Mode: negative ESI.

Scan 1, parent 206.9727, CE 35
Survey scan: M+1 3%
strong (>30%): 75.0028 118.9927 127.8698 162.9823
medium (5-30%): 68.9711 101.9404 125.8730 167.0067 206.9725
Reads as inorganic or metal-containing ion. Confidence 0.80. Observed at 4.0 min.

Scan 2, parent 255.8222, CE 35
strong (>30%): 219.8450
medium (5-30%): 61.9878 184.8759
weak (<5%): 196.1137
Reads as inorganic or metal-containing ion. A better scan would help confirm this. Confidence 0.78. Observed at 4.0 min.

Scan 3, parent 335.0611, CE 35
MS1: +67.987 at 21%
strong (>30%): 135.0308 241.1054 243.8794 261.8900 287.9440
The ion is C11H12N4NaO7-. Another ion of the same compound would help confirm this. Much of the strong signal is not assigned to this ion. Observed at 4.0 min.

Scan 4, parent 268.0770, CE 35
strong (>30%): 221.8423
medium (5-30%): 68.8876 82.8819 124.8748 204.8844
The ion is C10H11N4O5-. What was isolated is the M+1 isotope of that ion. The spectrum may be mixed. Observed at 4.0 min.

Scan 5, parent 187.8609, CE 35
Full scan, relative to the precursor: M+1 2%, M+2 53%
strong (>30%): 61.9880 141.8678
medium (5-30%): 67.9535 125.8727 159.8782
Reads as inorganic or metal-containing ion. A better scan would help confirm this. Confidence 0.78. Observed at 4.0 min.

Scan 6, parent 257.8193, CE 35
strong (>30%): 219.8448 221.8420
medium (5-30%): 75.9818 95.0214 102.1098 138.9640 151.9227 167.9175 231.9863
Reads as inorganic or metal-containing ion. Confidence 0.80. Observed at 4.0 min.

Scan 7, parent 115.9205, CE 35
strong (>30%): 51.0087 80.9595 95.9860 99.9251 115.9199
Reads as inorganic or metal-containing ion. Confidence 0.65. Observed at 4.0 min.

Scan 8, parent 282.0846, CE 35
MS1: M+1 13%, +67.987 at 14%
strong (>30%): 133.0150 150.0419 [C5H4N5O-]
medium (5-30%): 61.9879 79.0835 126.1042 159.8543 182.1454 196.1127 197.1598 219.8445 243.8006 258.2211
Best ion formula, uncertain: C10H12N5O5-. A better scan would help confirm this. Confidence 0.90. Observed at 4.0 min.

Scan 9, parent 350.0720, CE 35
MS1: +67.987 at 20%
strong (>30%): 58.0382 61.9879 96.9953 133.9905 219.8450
Best ion formula, uncertain: C11H13N5NaO7-. Another ion of the same compound would help confirm this. Much of the strong signal is not assigned to this ion. Observed at 4.1 min.

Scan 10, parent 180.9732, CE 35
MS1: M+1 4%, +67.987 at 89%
strong (>30%): 92.9193 92.9932 112.9853 [C2F3O2-] 136.9832 [C2HF3NaO2-]
medium (5-30%): 93.8583 149.9778 149.9844 149.9974
Likely Trifluoroacetic acid, O=C(O)C(F)(F)F (C2HF3O2, [M-H+HCOONa]-). Another ion of the same compound would help confirm this. Confidence 0.73. Observed at 4.1 min.

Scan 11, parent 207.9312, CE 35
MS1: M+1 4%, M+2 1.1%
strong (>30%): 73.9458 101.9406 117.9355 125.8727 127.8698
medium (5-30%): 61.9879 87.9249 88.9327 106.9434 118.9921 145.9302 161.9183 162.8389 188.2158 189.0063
Reads as inorganic or metal-containing ion. Confidence 0.80. Observed at 4.1 min.

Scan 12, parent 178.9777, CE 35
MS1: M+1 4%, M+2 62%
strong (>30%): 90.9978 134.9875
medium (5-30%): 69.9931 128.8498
Reads as inorganic or metal-containing ion. A better scan would help confirm this. Confidence 0.78. Observed at 4.1 min.

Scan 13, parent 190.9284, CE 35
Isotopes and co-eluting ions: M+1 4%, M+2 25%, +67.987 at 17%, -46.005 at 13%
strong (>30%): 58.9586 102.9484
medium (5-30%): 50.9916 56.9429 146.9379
Reads as inorganic or metal-containing ion. Confidence 0.80. Observed at 4.1 min.

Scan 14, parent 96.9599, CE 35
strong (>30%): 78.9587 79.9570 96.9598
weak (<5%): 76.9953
Reads as inorganic or metal-containing ion. A better scan would help confirm this. Confidence 0.78. Observed at 4.1 min.

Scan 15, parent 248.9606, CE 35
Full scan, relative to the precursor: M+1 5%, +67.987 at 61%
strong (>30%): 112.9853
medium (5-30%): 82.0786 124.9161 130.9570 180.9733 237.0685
Reads as inorganic or metal-containing ion. Confidence 0.65. Observed at 4.1 min.

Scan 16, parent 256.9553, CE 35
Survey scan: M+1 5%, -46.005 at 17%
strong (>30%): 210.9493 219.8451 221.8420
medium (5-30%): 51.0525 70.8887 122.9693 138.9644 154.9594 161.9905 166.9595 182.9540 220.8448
Reads as inorganic or metal-containing ion. Confidence 0.80. Observed at 4.1 min.

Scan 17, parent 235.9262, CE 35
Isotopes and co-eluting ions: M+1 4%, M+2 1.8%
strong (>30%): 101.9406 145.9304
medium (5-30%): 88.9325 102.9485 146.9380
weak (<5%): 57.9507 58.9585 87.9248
Reads as inorganic or metal-containing ion. Confidence 0.80. Observed at 4.1 min.

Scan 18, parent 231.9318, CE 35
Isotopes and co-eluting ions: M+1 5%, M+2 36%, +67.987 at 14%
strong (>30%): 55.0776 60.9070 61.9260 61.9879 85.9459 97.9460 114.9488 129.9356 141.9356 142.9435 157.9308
Reads as inorganic or metal-containing ion. Confidence 0.65. Observed at 4.1 min.

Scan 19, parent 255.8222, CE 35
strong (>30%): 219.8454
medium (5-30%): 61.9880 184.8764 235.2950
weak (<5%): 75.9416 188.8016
Reads as inorganic or metal-containing ion. A better scan would help confirm this. Confidence 0.78. Observed at 4.1 min.

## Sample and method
Sample origin: Vibrio cholerae
MS platform: Thermo Fusion Orbitrap
Method: rp neg
Material: bacterial cells
Strain: N16961 background
Run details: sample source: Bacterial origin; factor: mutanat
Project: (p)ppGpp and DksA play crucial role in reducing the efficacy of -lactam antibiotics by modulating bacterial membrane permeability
